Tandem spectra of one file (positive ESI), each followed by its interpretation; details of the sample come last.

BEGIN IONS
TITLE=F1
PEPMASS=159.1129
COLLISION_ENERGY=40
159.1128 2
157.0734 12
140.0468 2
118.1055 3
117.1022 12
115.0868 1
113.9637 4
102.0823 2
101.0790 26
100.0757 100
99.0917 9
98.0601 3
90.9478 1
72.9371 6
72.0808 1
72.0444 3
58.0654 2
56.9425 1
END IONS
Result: Precursor loses C2H2O to 117.1022. Small ions: 117.1022 C5H13N2O+, 100.0757 C5H10NO+, 99.0917 C5H11N2+. RT = 236 s

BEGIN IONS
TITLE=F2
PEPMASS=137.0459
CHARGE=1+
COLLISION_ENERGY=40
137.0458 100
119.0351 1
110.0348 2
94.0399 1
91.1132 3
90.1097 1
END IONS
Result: Precursor loses H2O to 119.0351, HCN to 110.0348, HNCO to 94.0399. Small ions: 119.0351 C5H3N4+, 110.0348 C4H4N3O+, 94.0399 C4H4N3+. RT = 237 s

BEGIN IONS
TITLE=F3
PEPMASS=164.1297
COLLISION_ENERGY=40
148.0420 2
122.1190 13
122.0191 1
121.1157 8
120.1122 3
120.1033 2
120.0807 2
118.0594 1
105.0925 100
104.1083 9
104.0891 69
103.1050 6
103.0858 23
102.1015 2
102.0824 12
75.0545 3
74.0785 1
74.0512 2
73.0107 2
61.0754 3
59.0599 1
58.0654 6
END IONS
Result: Precursor loses C2H2O to 122.1190. Small ions: 58.0654 C3H8N+. RT = 237 s

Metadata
Species: Caenorhabditis elegans
Sample: extract: Unfractionated; treatment: heat shock; method: positive mode
Data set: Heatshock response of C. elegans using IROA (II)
